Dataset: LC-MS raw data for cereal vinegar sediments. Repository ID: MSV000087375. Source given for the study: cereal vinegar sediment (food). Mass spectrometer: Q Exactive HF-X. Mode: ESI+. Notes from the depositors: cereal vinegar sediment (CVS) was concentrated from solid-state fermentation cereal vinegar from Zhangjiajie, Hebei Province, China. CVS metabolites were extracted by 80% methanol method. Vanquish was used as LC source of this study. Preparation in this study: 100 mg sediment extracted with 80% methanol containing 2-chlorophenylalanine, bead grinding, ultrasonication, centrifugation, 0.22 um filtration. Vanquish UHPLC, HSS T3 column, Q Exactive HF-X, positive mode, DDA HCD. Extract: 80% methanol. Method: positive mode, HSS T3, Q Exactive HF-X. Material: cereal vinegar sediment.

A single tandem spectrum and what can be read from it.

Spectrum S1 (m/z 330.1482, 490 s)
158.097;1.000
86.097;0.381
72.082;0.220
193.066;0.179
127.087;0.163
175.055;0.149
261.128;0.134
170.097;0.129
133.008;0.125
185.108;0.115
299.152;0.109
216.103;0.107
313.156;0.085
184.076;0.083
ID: Formula candidates: C22H20NO2+ (71% of fragment height); C14H24N3O4S+ (81% of fragment height). Under C22H20NO2+: fragments: 261.128 C19H17O+, 216.103 C13H14NO2+, 193.066 C14H9O+, 184.076 C12H10NO+, 170.097 C12H12N+, 158.097 C11H12N+, 72.082 C4H10N+. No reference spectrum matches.
